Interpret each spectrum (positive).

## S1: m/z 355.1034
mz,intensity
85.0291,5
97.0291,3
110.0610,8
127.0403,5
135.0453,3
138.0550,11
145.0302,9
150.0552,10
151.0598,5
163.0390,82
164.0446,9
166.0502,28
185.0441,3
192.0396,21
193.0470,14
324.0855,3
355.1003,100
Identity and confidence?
Low-mass fragments fit 110.0610 C6H8NO+, 85.0291 C4H5O2+. Retention time: 0.6 min.

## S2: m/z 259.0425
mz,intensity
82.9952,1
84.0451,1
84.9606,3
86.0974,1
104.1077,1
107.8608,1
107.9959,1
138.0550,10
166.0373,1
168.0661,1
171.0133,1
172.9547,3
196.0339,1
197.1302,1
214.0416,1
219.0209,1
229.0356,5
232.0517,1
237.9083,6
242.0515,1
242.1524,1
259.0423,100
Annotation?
Low-mass fragments fit 84.0451 C4H6NO+. Retention time: 0.6 min.

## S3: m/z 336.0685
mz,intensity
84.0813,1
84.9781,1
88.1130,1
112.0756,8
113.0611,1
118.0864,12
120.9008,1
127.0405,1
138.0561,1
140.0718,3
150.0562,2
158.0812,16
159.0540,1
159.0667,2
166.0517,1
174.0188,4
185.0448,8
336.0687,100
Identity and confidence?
Ion formula probably C13H15NNaO8+. Retention time: 0.6 min.

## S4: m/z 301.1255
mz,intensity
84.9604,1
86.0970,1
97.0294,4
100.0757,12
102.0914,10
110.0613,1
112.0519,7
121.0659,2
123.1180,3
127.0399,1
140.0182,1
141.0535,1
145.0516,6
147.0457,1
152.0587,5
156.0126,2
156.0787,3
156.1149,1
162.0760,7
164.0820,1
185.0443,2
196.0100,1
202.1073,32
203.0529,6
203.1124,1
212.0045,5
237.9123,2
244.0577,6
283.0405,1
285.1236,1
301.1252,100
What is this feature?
Low-mass fragments fit 97.0294 C5H5O2+. Retention time: 0.6 min.

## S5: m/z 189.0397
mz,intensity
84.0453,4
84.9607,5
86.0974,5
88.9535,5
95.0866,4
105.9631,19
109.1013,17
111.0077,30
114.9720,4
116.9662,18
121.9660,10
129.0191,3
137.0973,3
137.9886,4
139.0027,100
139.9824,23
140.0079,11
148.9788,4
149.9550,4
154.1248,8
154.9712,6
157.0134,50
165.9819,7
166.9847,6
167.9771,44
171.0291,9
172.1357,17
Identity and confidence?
Likely formula C7H8O6 ([M+H]+, ion C7H9O6+). This scan alone may not settle the call. Retention time: 0.6 min.
Possible structures for C7H8O6 [M+H]+ (probability): 2-(2-methoxy-2-oxoethylidene)butanedioic acid, COC(=O)C=C(CC(=O)O)C(=O)O (0.23); 3-(methoxycarbonyl)pent-2-enedioic acid, COC(=O)C(=CC(=O)O)CC(=O)O (0.12); something else (0.65)

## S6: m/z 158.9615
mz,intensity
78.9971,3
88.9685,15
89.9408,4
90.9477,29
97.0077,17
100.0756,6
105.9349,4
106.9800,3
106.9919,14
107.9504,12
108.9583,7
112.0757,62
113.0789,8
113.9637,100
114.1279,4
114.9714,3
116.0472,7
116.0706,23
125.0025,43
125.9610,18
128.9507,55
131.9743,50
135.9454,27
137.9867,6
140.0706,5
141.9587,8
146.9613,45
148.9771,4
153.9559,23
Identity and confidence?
Reads as inorganic or metal-containing ion. Retention time: 0.6 min.

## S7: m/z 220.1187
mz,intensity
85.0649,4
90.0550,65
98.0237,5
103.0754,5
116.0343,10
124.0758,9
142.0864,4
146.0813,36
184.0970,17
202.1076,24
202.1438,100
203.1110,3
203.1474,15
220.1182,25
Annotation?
Likely pantothenic acid, CC(C)(CO)C(O)C(=O)NCCC(=O)O (C9H17NO5, [M+H]+). Retention time: 0.6 min.
Possible structures for C9H17NO5 [M+H]+ (probability): pantothenic acid, CC(C)(CO)C(O)C(=O)NCCC(=O)O (0.84); something else (0.16)

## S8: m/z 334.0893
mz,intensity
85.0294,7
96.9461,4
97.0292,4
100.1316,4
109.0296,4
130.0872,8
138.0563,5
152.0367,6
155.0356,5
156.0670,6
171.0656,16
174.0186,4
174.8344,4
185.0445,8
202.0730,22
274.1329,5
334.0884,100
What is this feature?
Ion formula probably C14H17NNaO7+. Another ion of the same compound would help confirm this. Retention time: 0.6 min.

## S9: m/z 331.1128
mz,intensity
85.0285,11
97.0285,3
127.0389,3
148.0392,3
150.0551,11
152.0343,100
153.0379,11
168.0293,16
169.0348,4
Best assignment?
Likely formula C13H15NO8 ([M+NH4]+, ion C13H19N2O8+). Retention time: 0.6 min.

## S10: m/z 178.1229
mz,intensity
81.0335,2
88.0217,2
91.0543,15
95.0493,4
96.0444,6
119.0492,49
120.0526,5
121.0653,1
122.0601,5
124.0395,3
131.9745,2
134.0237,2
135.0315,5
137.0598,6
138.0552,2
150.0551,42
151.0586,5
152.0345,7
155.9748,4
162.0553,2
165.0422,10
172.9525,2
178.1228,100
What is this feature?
Likely formula C11H15NO ([M+H]+, ion C11H16NO+). Retention time: 0.6 min.

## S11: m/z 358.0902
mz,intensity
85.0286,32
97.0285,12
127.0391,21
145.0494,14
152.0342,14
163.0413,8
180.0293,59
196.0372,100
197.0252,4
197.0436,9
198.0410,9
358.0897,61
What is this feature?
Losses from the precursor: C6H10O5 to 196.0372. Low-mass fragments fit 85.0286 C4H5O2+. Retention time: 0.6 min.

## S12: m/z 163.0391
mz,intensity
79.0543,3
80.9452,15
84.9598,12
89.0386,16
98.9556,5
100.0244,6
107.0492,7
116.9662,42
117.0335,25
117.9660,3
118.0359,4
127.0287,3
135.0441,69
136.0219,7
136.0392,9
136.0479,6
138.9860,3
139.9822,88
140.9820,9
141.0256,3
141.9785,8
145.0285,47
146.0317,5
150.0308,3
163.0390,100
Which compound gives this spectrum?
Fragment formulas: 145.0285 C9H5O2+, 135.0441 C8H7O2+. Ion formula probably C9H7O3+. Retention time: 0.6 min.

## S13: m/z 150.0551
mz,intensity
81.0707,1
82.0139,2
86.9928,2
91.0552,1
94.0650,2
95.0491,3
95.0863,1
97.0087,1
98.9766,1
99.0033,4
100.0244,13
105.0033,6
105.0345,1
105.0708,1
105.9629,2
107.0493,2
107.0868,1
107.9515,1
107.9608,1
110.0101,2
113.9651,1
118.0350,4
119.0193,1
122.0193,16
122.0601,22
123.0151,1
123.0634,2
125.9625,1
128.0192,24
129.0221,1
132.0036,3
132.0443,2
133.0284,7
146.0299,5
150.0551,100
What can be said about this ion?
Likely formula C8H7NO2 ([M+H]+, ion C8H8NO2+). Retention time: 0.6 min.

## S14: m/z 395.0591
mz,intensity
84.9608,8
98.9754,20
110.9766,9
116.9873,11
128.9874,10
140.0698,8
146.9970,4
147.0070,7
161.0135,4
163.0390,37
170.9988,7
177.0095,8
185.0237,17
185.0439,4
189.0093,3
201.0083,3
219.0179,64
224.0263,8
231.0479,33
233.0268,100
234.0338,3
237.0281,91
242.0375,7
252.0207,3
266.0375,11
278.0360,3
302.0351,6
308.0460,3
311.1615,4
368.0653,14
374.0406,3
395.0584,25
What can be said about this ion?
Composition C15H16NaO11+; not identified further. This scan alone may not settle the call. Retention time: 0.6 min.

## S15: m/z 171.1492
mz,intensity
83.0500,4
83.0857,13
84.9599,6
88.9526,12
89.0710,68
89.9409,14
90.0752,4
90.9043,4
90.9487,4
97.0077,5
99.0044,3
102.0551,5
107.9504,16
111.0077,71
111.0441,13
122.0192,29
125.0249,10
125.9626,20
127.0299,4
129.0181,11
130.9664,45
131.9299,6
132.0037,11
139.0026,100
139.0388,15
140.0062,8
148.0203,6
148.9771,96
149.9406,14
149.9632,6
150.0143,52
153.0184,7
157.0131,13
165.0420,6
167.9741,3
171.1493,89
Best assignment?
Ion formula probably C9H19N2O+. This spectrum alone may not be enough to confirm it. Much of the strong signal is not assigned to this ion. Retention time: 0.6 min.

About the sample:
Sample origin: Zea mays
Mass spectrometer: Q-Exactive
Preparation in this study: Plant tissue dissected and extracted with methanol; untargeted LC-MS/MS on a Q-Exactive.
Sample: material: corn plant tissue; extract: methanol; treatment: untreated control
Data set: Corn-Bacillus Interaction V
Accession: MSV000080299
